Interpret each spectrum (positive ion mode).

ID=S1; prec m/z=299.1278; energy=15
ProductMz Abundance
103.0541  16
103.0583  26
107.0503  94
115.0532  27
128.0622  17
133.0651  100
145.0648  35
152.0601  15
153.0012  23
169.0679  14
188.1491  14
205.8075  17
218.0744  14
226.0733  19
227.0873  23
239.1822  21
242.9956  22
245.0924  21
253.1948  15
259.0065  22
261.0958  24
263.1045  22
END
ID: Tentatively Enterolactone, O=C1OCC(Cc2cccc(O)c2)C1Cc1cccc(O)c1 (C18H18O4, [M+H]+). Much of the strong signal is not assigned to this ion. Retention time: 330 s.

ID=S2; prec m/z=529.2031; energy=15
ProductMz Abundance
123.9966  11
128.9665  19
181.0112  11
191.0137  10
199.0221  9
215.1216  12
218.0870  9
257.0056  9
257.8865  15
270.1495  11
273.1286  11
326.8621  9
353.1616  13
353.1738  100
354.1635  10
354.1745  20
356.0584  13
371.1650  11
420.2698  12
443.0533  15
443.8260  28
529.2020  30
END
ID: Ion formula probably C26H34NaO10+. A better scan would help confirm this. Retention time: 331 s.

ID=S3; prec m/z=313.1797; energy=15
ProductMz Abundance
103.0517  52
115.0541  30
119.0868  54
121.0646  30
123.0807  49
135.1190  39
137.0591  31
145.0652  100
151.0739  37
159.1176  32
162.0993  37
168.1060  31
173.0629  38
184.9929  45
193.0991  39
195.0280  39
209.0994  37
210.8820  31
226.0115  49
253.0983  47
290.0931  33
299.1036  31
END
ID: Ion formula probably C20H25O3+. Much of the strong signal is not assigned to this ion. Retention time: 331 s.

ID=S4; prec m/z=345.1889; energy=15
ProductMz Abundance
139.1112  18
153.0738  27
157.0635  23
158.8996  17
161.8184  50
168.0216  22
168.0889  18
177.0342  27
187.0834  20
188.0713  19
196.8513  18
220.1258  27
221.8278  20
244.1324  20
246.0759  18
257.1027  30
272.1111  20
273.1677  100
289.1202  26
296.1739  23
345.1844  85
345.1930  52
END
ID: Ion formula C15H30NaO7+; adduct and structure open. A better scan would help confirm this. Much of the strong signal is not assigned to this ion. Retention time: 336 s.

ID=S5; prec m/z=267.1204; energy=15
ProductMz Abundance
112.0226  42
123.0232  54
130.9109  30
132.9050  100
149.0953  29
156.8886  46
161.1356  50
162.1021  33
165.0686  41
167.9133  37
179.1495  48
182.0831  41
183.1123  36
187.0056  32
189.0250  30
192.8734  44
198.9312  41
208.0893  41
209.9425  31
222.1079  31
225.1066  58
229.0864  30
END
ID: Ion formula probably C14H19O5+. A better scan would help confirm this. Much of the strong signal is not assigned to this ion. Retention time: 336 s.

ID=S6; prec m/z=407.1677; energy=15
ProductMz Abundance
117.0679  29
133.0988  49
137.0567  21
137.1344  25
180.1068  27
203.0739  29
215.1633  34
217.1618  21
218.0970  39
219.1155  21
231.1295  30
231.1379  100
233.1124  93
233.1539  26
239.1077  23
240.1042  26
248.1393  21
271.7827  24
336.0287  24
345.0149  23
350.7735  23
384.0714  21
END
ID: Ion formula probably C19H28NaO8+. Another ion of the same compound would help confirm this. Much of the strong signal is not assigned to this ion. Retention time: 338 s.

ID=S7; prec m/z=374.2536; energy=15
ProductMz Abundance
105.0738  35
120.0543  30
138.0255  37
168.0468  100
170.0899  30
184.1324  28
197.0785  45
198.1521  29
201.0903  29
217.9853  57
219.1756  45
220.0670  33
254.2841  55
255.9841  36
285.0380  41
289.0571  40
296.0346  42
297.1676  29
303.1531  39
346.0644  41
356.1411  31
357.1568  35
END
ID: Ion formula probably C19H36NO6+. A better scan would help confirm this. Much of the strong signal is not assigned to this ion. Retention time: 339 s.

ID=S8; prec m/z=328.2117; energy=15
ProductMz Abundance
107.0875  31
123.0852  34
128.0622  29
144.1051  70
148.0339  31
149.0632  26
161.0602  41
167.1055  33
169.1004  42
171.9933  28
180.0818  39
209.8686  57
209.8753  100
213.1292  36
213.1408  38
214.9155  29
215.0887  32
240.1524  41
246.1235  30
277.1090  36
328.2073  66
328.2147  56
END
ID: Ion formula C17H30NO5+; adduct and structure open. Another ion of the same compound would help confirm this. Much of the strong signal is not assigned to this ion. Retention time: 340 s.

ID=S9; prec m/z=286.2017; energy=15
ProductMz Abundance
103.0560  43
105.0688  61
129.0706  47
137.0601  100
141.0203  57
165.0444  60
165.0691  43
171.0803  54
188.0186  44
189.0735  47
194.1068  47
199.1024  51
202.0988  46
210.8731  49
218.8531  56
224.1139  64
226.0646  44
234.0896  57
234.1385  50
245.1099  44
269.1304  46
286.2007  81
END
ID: Ion formula probably C15H28NO4+. A better scan would help confirm this. Much of the strong signal is not assigned to this ion. Retention time: 341 s.

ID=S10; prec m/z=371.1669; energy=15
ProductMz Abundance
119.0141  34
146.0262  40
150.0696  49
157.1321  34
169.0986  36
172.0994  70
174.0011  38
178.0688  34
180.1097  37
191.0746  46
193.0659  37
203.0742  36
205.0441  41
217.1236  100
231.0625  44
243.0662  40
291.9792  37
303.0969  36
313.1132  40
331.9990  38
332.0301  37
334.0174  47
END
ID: Ion formula C16H28NaO8+; adduct and structure open. A better scan would help confirm this. Much of the strong signal is not assigned to this ion. Retention time: 343 s.

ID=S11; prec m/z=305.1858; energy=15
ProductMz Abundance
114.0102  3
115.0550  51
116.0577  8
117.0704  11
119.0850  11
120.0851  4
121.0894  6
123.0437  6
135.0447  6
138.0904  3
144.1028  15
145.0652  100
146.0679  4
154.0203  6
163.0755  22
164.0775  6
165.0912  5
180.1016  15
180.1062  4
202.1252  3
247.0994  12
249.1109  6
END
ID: Ion formula probably C17H25N2O3+. Retention time: 344 s.
Fragment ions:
m/z 180.1016 C10H14NO2+ (loss of C7H11NO)
m/z 165.0912 C10H13O2+ (loss of C7H12N2O)
m/z 163.0755 C10H11O2+ (loss of C7H14N2O)
m/z 145.0652 C10H9O+ (loss of C7H16N2O2)
m/z 144.1028 C7H14NO2+ (loss of C10H11NO)
m/z 135.0447 C8H7O2+ (loss of C9H18N2O)
m/z 123.0437 C7H7O2+ (loss of C10H18N2O)
m/z 119.0850 C9H11+ (loss of C8H14N2O3)
m/z 117.0704 C9H9+ (loss of C8H16N2O3)
m/z 115.0550 C9H7+ (loss of C8H18N2O3)

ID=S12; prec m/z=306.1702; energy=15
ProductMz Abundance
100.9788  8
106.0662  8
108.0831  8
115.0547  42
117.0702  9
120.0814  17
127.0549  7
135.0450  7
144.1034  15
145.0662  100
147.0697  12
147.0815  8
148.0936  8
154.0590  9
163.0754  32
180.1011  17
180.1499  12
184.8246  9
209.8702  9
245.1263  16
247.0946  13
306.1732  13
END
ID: Ion formula probably C17H24NO4+. Retention time: 346 s.
Fragment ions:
m/z 306.1732 C17H24NO4+ (precursor)
m/z 247.0946 C14H15O4+ (loss of C3H9N)
m/z 180.1011 C10H14NO2+ (loss of C7H10O2)
m/z 163.0754 C10H11O2+ (loss of C7H13NO2)
m/z 147.0815 C10H11O+ (loss of C7H13NO3)
m/z 145.0662 C10H9O+ (loss of C7H15NO3)
m/z 144.1034 C7H14NO2+ (loss of C10H10O2)
m/z 135.0450 C8H7O2+ (loss of C9H17NO2)
m/z 127.0549 C10H7+ (loss of C7H17NO4)
m/z 120.0814 C8H10N+ (loss of C9H14O4)
m/z 117.0702 C9H9+ (loss of C8H15NO4)
m/z 115.0547 C9H7+ (loss of C8H17NO4)
m/z 106.0662 C7H8N+

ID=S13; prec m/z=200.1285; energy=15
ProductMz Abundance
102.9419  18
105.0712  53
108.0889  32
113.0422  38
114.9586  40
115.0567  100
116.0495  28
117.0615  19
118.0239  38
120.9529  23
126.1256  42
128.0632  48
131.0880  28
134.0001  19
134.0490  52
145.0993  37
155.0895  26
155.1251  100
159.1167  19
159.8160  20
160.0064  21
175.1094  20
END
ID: Ion formula probably C10H18NO3+. A better scan would help confirm this. Much of the strong signal is not assigned to this ion. Retention time: 346 s.

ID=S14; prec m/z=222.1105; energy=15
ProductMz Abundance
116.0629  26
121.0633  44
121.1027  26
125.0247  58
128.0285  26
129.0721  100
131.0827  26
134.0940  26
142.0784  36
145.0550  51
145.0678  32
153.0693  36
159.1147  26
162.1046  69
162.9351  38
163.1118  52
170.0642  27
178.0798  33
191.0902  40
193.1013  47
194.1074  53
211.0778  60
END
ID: Ion formula probably C10H17NNaO3+. Another ion of the same compound would help confirm this. Much of the strong signal is not assigned to this ion. Retention time: 347 s.

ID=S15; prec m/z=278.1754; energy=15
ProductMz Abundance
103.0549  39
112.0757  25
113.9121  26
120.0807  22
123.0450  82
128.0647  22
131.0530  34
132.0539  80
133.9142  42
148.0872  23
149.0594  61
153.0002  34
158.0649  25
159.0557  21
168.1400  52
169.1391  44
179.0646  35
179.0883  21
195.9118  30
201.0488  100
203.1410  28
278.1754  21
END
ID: Ion formula probably C16H24NO3+. Much of the strong signal is not assigned to this ion. Retention time: 350 s.

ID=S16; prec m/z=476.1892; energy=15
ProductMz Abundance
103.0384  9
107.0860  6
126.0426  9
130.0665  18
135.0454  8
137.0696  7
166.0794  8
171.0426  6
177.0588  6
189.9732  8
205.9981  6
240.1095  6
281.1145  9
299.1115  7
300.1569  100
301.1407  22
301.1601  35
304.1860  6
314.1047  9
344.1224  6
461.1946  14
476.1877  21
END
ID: Likely formula C22H31NO9 ([M+Na]+, ion C22H31NNaO9+). Another ion of the same compound would help confirm this. Retention time: 351 s.
Fragment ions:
m/z 476.1877 C22H31NNaO9+ (precursor)
m/z 304.1860 C16H27NNaO3+ (loss of C6H4O6)
m/z 301.1407 C16H22NaO4+ (loss of C6H9NO5)
m/z 300.1569 C16H23NNaO3+ (loss of C6H8O6)
m/z 281.1145 C16H18NaO3+ (loss of C6H13NO6)
m/z 240.1095 C8H18NO7+
m/z 171.0426 C9H8NaO2+
m/z 135.0454 C8H7O2+
m/z 130.0665 C9H8N+
m/z 107.0860 C8H11+
m/z 103.0384 C4H7O3+

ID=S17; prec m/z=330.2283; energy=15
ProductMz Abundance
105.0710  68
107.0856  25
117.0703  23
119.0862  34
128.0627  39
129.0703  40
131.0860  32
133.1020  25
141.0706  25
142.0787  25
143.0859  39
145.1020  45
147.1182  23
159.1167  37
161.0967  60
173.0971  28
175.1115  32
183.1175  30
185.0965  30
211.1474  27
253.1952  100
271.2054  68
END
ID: Ion formula probably C17H32NO5+. A better scan would help confirm this. Retention time: 353 s.
Fragment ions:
m/z 211.1474 C16H19+ (loss of CH13NO5)
m/z 183.1175 C14H15+ (loss of C3H17NO5)
m/z 175.1115 C12H15O+ (loss of C5H17NO4)
m/z 173.0971 C12H13O+ (loss of C5H19NO4)
m/z 161.0967 C11H13O+ (loss of C6H19NO4)
m/z 159.1167 C12H15+ (loss of C5H17NO5)
m/z 147.1182 C11H15+ (loss of C6H17NO5)
m/z 145.1020 C11H13+ (loss of C6H19NO5)
m/z 143.0859 C11H11+ (loss of C6H21NO5)
m/z 141.0706 C11H9+ (loss of C6H23NO5)
m/z 133.1020 C10H13+ (loss of C7H19NO5)
m/z 131.0860 C10H11+ (loss of C7H21NO5)
m/z 129.0703 C10H9+
m/z 119.0862 C9H11+
m/z 117.0703 C9H9+
m/z 107.0856 C8H11+
m/z 105.0710 C8H9+

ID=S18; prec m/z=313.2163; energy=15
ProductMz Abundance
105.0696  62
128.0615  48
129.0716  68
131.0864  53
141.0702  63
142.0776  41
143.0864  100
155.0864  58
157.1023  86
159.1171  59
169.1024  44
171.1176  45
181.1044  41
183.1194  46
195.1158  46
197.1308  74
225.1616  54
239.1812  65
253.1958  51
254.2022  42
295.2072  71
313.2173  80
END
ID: Likely formula C21H32O4 ([M+H-2H2O]+, ion C21H29O2+). Retention time: 355 s.
Fragment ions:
m/z 313.2173 C21H29O2+ (precursor)
m/z 295.2072 C21H27O+ (loss of H2O)
m/z 253.1958 C19H25+ (loss of C2H4O2)
m/z 239.1812 C18H23+ (loss of C3H6O2)
m/z 195.1158 C15H15+ (loss of C6H14O2)
m/z 171.1176 C13H15+ (loss of C8H14O2)
m/z 169.1024 C13H13+ (loss of C8H16O2)
m/z 159.1171 C12H15+ (loss of C9H14O2)
m/z 157.1023 C12H13+ (loss of C9H16O2)
m/z 155.0864 C12H11+ (loss of C9H18O2)
m/z 143.0864 C11H11+ (loss of C10H18O2)
m/z 141.0702 C11H9+ (loss of C10H20O2)
m/z 131.0864 C10H11+ (loss of C11H18O2)
m/z 105.0696 C8H9+
Ranked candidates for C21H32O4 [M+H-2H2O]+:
17alpha,21-Dihydroxypregnenolone, CC12CCC(O)CC1=CCC1C2CCC2(C)C1CCC2(O)C(=O)CO 47%
CC12CC=CCC1CCC1C2C(O)CC2(C)C1CCC2(O)C(=O)CO 11%
CC(=O)C1(O)CCC2C3CC=C4CC(O)CCC4(C)C3CCC21CO (in silico) 4%
CC12CCC(O)CC1=CCC1C2CCC2(C)C1CC(O)C2C(=O)CO 3%
other 35%

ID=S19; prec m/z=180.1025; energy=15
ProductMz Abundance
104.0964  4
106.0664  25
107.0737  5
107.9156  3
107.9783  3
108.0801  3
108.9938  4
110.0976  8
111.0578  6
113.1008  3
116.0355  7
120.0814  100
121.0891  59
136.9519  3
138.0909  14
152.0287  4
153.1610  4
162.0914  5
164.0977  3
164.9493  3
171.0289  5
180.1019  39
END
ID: Likely formula C10H13NO2 ([M+H]+, ion C10H14NO2+). Likely class: Pyridines and derivatives. Retention time: 358 s.
Fragment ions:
m/z 180.1019 C10H14NO2+ (precursor)
m/z 162.0914 C10H12NO+ (loss of H2O)
m/z 138.0909 C8H12NO+ (loss of C2H2O)
m/z 120.0814 C8H10N+ (loss of C2H4O2)
m/z 110.0976 C7H12N+ (loss of C3H2O2)
m/z 106.0664 C7H8N+ (loss of C3H6O2)

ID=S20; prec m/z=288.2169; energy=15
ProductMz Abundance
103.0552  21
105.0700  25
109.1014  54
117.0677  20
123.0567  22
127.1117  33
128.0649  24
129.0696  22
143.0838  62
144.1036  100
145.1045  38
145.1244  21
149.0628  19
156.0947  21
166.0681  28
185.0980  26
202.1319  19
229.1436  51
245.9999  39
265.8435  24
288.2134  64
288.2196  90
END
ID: Ion formula probably C15H30NO4+. Much of the strong signal is not assigned to this ion. Retention time: 358 s.

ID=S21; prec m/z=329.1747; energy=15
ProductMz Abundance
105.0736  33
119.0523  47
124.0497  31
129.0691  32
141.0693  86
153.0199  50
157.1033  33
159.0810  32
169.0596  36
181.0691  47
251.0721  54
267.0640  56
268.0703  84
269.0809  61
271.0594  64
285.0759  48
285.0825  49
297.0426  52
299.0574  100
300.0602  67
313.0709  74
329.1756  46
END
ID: Ion formula probably C20H25O4+. Much of the strong signal is not assigned to this ion. Retention time: 363 s.

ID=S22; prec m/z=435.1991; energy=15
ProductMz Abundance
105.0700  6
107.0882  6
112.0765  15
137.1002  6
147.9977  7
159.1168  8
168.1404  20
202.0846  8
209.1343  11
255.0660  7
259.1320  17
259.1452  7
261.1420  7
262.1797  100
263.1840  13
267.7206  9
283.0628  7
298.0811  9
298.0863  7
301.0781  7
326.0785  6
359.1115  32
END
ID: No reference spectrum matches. Formula: undetermined. By mass alone: 159.1168 C12H15+, 105.0700 C8H9+. Retention time: 363 s.

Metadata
Mass spectrometer: Waters SYNAPT G2-S
